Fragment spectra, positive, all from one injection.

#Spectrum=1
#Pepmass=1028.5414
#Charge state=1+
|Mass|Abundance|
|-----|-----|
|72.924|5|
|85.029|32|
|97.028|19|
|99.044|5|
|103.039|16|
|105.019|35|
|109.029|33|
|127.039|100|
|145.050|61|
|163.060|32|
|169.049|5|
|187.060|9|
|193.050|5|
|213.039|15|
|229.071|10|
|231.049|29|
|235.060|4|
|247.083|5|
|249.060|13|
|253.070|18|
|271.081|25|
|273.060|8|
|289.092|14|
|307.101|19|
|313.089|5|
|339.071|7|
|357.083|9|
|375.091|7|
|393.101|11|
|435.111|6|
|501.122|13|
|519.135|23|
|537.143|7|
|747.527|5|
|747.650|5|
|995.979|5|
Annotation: Ion formula probably C51H82NO20+. (p = 0.82). It comes off at 7.2 min.
Peak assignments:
- 85.029 C4H5O2+
- 97.028 C5H5O2+
- 99.044 C5H7O2+
- 103.039 C4H7O3+
- 105.019 C3H5O4+
- 109.029 C6H5O2+
- 127.039 C6H7O3+
- 145.050 C6H9O4+
- 163.060 C6H11O5+
- 169.049 C8H9O4+
- 187.060 C8H11O5+
- 193.050 C10H9O4+
- 213.039 C9H9O6+
- 229.071 C10H13O6+
- 231.049 C9H11O7+
- 235.060 C12H11O5+
- 249.060 C9H13O8+
- 253.070 C12H13O6+
- 271.081 C12H15O7+
- 273.060 C11H13O8+
- 289.092 C12H17O8+
- 307.101 C12H19O9+
- 339.071 C15H15O9+
- 357.083 C15H17O10+
- 375.091 C15H19O11+
- 393.101 C15H21O12+
- 501.122 C21H25O14+
- 747.527 C40H75O12+

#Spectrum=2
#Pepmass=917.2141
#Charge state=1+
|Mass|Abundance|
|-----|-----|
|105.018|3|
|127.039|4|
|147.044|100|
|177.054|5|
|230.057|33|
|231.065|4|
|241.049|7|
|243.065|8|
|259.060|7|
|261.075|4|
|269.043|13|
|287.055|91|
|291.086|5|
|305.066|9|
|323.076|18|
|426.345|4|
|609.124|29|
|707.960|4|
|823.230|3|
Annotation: Ion C45H41O21+, likely [M+H]+ of C45H40O21; structure open. (p = 0.72). It comes off at 5.6 min.
Peak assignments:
- 147.044 C9H7O2+
- 177.054 C10H9O3+
- 230.057 C13H10O4+•
- 241.049 C14H9O4+
- 243.065 C14H11O4+
- 259.060 C14H11O5+
- 261.075 C14H13O5+
- 269.043 C15H9O5+
- 287.055 C15H11O6+
- 291.086 C15H15O6+
- 305.066 C15H13O7+
- 323.076 C15H15O8+
- 609.124 C30H25O14+

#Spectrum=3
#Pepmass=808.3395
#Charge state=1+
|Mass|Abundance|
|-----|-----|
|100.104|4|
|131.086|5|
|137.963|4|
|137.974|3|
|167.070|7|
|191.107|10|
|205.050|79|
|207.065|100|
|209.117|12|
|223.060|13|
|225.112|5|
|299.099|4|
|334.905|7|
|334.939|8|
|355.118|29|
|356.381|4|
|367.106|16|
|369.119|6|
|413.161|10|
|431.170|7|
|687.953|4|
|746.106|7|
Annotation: [M+NH4]+ of C39H50O17; a weak lead is COc1cc(C=CC(=O)OCC2OC(OCC(Cc3cc(OC)c(O)c(OC)c3)C(CO)Cc3cc(OC)c(O)c(OC)c3)C(O)C(O)C2O)cc(OC)c1O or something close to it. Likely class: Lignan glycosides. (p = 0.51). It comes off at 5.4 min.
Possible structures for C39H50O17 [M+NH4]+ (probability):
- COc1cc(C=CC(=O)OCC2OC(OCC(Cc3cc(OC)c(O)c(OC)c3)C(CO)Cc3cc(OC)c(O)c(OC)c3)C(O)C(O)C2O)cc(OC)c1O (36%)
- not listed (64%)
Peak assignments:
- 131.086 C10H11+
- 167.070 C9H11O3+
- 191.107 C12H15O2+
- 205.050 C11H9O4+
- 207.065 C11H11O4+
- 209.117 C12H17O3+
- 223.060 C11H11O5+
- 225.112 C12H17O4+
- 355.118 C20H19O6+
- 367.106 C20H17NO6+•
- 369.119 C17H21O9+
- 413.161 C23H25O7+
- 431.170 C23H27O8+

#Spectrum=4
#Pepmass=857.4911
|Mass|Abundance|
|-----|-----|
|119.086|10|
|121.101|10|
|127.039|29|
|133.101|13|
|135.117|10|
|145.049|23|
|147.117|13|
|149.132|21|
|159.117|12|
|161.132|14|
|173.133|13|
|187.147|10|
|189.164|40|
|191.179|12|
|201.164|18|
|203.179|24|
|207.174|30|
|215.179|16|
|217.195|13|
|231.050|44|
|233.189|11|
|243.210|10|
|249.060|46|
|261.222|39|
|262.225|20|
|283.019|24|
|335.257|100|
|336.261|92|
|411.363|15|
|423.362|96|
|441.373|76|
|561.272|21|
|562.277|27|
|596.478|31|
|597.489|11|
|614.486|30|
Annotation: Ion formula probably C44H73O16+. (p = 0.84). It comes off at 7.0 min.
Peak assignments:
- 119.086 C9H11+
- 121.101 C9H13+
- 127.039 C6H7O3+
- 133.101 C10H13+
- 135.117 C10H15+
- 145.049 C6H9O4+
- 147.117 C11H15+
- 149.132 C11H17+
- 159.117 C12H15+
- 161.132 C12H17+
- 173.133 C13H17+
- 187.147 C14H19+
- 189.164 C14H21+
- 191.179 C14H23+
- 201.164 C15H21+
- 203.179 C15H23+
- 207.174 C14H23O+
- 215.179 C16H23+
- 217.195 C16H25+
- 231.050 C9H11O7+
- 233.189 C16H25O+
- 243.210 C18H27+
- 249.060 C9H13O8+
- 261.222 C18H29O+
- 335.257 C21H35O3+
- 411.363 C29H47O+
- 423.362 C30H47O+
- 441.373 C30H49O2+
- 562.277 C30H42O10+•
- 596.478 C39H64O4+•
- 597.489 C39H65O4+

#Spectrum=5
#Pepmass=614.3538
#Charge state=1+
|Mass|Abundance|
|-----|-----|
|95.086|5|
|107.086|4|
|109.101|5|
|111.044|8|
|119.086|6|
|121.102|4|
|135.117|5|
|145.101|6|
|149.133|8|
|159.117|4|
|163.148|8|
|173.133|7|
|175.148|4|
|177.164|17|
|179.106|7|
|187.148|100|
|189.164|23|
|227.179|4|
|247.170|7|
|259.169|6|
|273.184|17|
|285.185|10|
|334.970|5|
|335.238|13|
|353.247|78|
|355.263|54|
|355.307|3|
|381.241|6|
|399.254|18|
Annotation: Fragments with one fitting formula: 173.133 C13H17+, 163.148 C12H19+, 149.133 C11H17+, 145.101 C11H13+, 119.086 C9H11+, 111.044 C6H7O2+, 109.101 C8H13+, 95.086 C7H11+. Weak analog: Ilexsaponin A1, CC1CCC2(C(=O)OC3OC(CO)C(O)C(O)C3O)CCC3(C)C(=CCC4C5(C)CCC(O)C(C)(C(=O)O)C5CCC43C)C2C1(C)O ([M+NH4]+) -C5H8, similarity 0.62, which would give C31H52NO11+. It comes off at 6.1 min.

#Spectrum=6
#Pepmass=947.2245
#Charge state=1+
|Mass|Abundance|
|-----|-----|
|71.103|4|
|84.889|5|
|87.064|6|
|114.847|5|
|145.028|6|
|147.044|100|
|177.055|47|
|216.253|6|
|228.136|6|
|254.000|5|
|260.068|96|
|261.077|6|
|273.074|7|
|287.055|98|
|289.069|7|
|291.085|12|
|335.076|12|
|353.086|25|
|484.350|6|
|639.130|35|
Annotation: Ion C46H43O22+, likely [M+H]+ of C46H42O22; structure open. (p = 0.85). It comes off at 5.6 min.
Peak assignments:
- 145.028 C9H5O2+
- 147.044 C9H7O2+
- 177.055 C10H9O3+
- 260.068 C14H12O5+•
- 287.055 C15H11O6+
- 289.069 C15H13O6+
- 291.085 C15H15O6+
- 335.076 C16H15O8+
- 353.086 C16H17O9+

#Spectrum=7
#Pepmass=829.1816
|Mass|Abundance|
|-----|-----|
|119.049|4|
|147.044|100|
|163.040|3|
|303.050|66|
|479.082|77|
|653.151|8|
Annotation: Ion C38H37O21+, likely [M+H]+ of C38H36O21; structure open. Likely class: Flavonoids. (p = 0.70). It comes off at 5.3 min.
Peak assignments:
- 119.049 C8H7O+
- 147.044 C9H7O2+
- 303.050 C15H11O7+
- 479.082 C21H19O13+
- 653.151 C32H29O15+ (loss of C6H8O6)

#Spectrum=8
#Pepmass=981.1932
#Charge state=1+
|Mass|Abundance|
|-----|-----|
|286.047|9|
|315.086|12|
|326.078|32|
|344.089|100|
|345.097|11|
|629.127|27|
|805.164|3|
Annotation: Ion formula probably C43H42NaO25+. Another ion of the same compound would help confirm this. (p = 0.63). It comes off at 6.2 min.
Peak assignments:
- 315.086 C17H15O6+
- 326.078 C18H14O6+•
- 344.089 C18H16O7+•
- 345.097 C18H17O7+

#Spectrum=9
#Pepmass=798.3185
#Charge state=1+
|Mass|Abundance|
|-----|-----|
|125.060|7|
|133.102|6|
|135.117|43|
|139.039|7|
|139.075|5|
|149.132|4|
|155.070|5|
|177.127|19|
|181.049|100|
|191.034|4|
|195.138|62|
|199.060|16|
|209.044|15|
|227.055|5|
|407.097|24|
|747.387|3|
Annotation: Fragments with one fitting formula: 139.039 C7H7O3+, 135.117 C10H15+, 133.102 C10H13+, 125.060 C7H9O2+. It comes off at 5.4 min.

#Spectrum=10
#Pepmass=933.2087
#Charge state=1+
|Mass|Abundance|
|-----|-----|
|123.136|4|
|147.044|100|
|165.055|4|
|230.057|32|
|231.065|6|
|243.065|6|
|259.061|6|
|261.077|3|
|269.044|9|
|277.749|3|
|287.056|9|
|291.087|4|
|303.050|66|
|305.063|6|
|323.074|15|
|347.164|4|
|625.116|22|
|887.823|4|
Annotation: Ion C45H41O22+, likely [M+H]+ of C45H40O22; structure open. Likely class: Flavonoids. (p = 0.73). It comes off at 5.5 min.
Peak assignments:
- 147.044 C9H7O2+
- 230.057 C13H10O4+•
- 231.065 C13H11O4+
- 243.065 C14H11O4+
- 259.061 C14H11O5+
- 269.044 C15H9O5+
- 287.056 C15H11O6+
- 291.087 C15H15O6+
- 303.050 C15H11O7+
- 625.116 C30H25O15+

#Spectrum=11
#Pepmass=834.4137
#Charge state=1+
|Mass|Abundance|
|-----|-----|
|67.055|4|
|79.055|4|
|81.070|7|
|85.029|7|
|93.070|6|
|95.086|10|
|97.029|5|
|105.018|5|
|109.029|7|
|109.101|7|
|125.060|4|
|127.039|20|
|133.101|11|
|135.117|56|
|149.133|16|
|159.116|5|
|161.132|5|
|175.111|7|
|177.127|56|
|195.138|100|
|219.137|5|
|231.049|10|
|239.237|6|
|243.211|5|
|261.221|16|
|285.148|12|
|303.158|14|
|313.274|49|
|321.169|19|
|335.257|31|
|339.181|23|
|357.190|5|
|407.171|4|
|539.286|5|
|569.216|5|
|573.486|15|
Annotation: Ion formula probably C39H64NO18+. This scan alone may not settle the call. (p = 0.74). It comes off at 5.9 min.
Peak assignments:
- 67.055 C5H7+
- 79.055 C6H7+
- 81.070 C6H9+
- 85.029 C4H5O2+
- 93.070 C7H9+
- 95.086 C7H11+
- 97.029 C5H5O2+
- 105.018 C3H5O4+
- 109.029 C6H5O2+
- 109.101 C8H13+
- 125.060 C7H9O2+
- 127.039 C6H7O3+
- 133.101 C10H13+
- 135.117 C10H15+
- 149.133 C11H17+
- 159.116 C12H15+
- 161.132 C12H17+
- 175.111 C12H15O+
- 177.127 C12H17O+
- 195.138 C12H19O2+
- 219.137 C14H19O2+
- 239.237 C16H31O+
- 243.211 C18H27+
- 261.221 C18H29O+
- 285.148 C18H21O3+
- 303.158 C18H23O4+
- 313.274 C19H37O3+
- 321.169 C18H25O5+
- 335.257 C21H35O3+
- 339.181 C18H27O6+
- 357.190 C18H29O7+
- 407.171 C21H27O8+
- 539.286 C28H43O10+

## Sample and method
Organism or sample type: Salvia verticillata
Acquired on: Orbitrap Fusion
Material: leaf
Setting: botanical garden, adult live plants
Data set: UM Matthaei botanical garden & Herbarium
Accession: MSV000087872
